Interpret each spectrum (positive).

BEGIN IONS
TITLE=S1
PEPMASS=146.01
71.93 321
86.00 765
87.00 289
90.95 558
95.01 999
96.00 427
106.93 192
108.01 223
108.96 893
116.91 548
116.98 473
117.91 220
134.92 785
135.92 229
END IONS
Likely inorganic or metal-containing ion. A better scan would help confirm this. Retention time: 3.0 min.

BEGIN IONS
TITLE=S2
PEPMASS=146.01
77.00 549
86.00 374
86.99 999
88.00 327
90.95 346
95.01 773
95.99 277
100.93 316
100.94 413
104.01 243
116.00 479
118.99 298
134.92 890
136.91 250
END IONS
Likely inorganic or metal-containing ion. A better scan would help confirm this. Retention time: 1.5 min.

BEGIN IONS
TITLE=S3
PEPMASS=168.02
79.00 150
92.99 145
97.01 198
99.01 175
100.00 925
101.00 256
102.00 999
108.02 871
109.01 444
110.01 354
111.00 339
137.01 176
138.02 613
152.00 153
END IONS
Probably not a sample metabolite as such: magnesium adduct ion, MgC5H8N2OS+. Retention time: 1.8 min.

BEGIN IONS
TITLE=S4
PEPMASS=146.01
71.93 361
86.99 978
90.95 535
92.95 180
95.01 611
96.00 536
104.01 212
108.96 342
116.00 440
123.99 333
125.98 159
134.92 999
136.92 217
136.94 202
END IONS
Likely inorganic or metal-containing ion. A better scan would help confirm this. Retention time: 2.2 min.

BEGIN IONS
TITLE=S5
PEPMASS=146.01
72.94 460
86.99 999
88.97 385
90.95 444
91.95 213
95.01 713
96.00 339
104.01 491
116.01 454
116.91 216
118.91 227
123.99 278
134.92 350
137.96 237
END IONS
Likely inorganic or metal-containing ion. A better scan would help confirm this. Retention time: 2.5 min.

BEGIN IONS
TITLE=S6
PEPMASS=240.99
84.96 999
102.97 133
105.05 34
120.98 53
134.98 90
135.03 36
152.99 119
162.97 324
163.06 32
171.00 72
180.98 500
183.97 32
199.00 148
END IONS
Likely inorganic or metal-containing ion. Retention time: 1.6 min.

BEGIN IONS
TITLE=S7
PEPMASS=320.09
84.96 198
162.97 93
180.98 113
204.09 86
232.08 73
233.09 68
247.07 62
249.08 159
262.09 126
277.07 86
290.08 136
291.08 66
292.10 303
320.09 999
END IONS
Composition C19H14NO4+; not identified further. Retention time: 2.5 min.

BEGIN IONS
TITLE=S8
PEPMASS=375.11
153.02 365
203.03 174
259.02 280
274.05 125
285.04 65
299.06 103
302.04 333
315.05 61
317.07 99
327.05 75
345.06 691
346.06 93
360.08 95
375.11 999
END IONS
[M+H]+ of C19H18O8; best candidate, uncertain: 5,7-Dihydroxy-2',3',4',5'-tetramethoxyflavone, COc1cc(-c2cc(=O)c3c(O)cc(O)cc3o2)c(OC)c(OC)c1OC. Retention time: 3.4 min.
Possible structures for C19H18O8 [M+H]+ (probability): 67% 5,7-Dihydroxy-2',3',4',5'-tetramethoxyflavone, COc1cc(-c2cc(=O)c3c(O)cc(O)cc3o2)c(OC)c(OC)c1OC; 33% something else

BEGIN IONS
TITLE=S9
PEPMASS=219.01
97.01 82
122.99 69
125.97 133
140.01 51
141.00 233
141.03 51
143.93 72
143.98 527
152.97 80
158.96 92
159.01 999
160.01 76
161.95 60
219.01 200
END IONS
Likely inorganic or metal-containing ion. A better scan would help confirm this. Retention time: 1.5 min.

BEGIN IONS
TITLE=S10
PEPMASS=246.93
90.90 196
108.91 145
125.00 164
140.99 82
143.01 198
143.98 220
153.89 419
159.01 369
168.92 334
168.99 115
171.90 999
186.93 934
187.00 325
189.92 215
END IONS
Likely inorganic or metal-containing ion. A better scan would help confirm this. Retention time: 3.5 min.

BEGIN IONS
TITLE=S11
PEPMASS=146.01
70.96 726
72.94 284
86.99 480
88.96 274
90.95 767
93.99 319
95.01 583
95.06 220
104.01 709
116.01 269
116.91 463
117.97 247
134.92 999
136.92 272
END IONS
Likely inorganic or metal-containing ion. A better scan would help confirm this. Retention time: 3.1 min.

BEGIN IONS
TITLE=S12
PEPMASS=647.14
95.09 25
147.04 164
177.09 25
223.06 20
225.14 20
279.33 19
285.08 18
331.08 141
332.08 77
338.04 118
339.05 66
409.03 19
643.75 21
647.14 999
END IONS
C31H28NaO14+; most likely C31H28O14 as [M+Na]+. No structure assigned. Retention time: 2.7 min.
Possible structures for C31H28O14 [M+Na]+ (probability): 19% COc1cc(-c2oc3cc(O)cc(O)c3c(=O)c2OC2OC(COC(=O)C=Cc3ccc(O)cc3)C(O)C(O)C2O)ccc1O; 8% COc1cc(O)c2c(=O)c(OC3OC(COC(=O)C=Cc4ccc(O)cc4)C(O)C(O)C3O)c(-c3ccc(O)c(O)c3)oc2c1 (in silico); 6% COc1cc(-c2oc3cc(=O)cc(O)c-3cc2OC2OC(COC(=O)C=Cc3ccc(O)cc3)C(O)C(O)C2O)cc(O)c1O; 67% something else

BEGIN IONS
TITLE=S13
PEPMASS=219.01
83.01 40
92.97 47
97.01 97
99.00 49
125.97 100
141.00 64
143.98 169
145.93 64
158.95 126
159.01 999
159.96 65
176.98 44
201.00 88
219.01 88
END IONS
Likely inorganic or metal-containing ion. A better scan would help confirm this. Retention time: 2.2 min.

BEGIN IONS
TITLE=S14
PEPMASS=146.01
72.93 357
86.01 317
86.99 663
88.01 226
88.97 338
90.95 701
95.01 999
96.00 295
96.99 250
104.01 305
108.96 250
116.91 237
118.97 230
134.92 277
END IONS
Likely inorganic or metal-containing ion. A better scan would help confirm this. Retention time: 1.5 min.

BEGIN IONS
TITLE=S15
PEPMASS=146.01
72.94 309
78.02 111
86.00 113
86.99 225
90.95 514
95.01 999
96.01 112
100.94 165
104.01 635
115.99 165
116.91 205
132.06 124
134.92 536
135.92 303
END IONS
Likely inorganic or metal-containing ion. Retention time: 2.5 min.

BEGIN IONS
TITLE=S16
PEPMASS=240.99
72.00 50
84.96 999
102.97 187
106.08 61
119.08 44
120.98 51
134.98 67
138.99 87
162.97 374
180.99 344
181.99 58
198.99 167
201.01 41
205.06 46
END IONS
Likely inorganic or metal-containing ion. Retention time: 2.1 min.

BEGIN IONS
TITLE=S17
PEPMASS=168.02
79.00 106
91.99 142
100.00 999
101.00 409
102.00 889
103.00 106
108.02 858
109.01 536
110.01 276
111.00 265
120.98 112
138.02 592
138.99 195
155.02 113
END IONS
Probably not a sample metabolite as such: magnesium adduct ion, MgC5H8N2OS+. Retention time: 1.5 min.

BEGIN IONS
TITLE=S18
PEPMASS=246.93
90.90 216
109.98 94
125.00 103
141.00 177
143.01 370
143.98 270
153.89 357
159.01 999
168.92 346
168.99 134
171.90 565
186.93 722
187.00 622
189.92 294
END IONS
Likely inorganic or metal-containing ion. A better scan would help confirm this. Retention time: 2.2 min.

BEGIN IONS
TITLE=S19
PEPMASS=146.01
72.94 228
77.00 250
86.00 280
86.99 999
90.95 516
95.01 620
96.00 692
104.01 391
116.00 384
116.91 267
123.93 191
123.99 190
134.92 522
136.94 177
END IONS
Likely inorganic or metal-containing ion. A better scan would help confirm this. Retention time: 1.8 min.

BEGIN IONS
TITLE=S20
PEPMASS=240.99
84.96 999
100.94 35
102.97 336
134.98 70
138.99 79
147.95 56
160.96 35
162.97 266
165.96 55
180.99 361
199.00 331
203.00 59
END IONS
Likely inorganic or metal-containing ion. Retention time: 1.6 min.

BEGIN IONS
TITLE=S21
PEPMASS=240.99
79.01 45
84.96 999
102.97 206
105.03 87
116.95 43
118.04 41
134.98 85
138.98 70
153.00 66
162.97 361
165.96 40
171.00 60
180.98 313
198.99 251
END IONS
Likely inorganic or metal-containing ion. Retention time: 1.9 min.

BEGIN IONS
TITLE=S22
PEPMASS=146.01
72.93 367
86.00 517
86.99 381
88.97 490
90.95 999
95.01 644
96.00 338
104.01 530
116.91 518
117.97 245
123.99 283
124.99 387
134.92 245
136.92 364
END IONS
Likely inorganic or metal-containing ion. A better scan would help confirm this. Retention time: 2.3 min.

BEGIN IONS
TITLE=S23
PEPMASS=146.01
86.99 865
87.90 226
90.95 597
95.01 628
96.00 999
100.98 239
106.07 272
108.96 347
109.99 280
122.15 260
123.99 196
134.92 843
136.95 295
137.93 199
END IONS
Likely inorganic or metal-containing ion. A better scan would help confirm this. Retention time: 2.8 min.

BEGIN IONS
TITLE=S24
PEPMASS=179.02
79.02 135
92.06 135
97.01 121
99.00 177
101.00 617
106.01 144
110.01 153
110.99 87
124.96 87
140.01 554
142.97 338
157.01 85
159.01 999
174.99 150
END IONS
Best ion formula, uncertain: C4H12NaO2S2+. A better scan would help confirm this. Retention time: 1.6 min.

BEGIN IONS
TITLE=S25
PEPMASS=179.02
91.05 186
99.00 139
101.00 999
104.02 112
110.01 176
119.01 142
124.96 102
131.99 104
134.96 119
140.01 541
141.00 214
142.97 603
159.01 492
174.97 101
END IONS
Best ion formula, uncertain: C4H12NaO2S2+. A better scan would help confirm this. Retention time: 1.6 min.

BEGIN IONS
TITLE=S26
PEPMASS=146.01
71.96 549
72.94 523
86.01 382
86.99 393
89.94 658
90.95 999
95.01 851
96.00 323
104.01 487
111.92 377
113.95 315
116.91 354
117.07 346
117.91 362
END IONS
Likely inorganic or metal-containing ion. A better scan would help confirm this. Retention time: 3.3 min.

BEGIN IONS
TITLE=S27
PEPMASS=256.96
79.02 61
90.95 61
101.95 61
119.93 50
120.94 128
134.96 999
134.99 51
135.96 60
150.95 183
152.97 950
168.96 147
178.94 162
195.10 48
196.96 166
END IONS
Likely inorganic or metal-containing ion. Retention time: 2.1 min.

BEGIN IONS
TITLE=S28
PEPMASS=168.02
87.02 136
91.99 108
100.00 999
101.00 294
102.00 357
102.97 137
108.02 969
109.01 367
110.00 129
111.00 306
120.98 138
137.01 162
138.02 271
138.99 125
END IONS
Probably not a sample metabolite as such: magnesium adduct ion, MgC5H8N2OS+. Retention time: 1.5 min.

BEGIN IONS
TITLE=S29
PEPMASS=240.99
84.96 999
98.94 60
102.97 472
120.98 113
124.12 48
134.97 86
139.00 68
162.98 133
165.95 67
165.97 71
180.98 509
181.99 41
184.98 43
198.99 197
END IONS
Likely inorganic or metal-containing ion. A better scan would help confirm this. Retention time: 2.5 min.

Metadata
Instrument: Maxis II HD Bruker q-TOF
Run type: standard
Title: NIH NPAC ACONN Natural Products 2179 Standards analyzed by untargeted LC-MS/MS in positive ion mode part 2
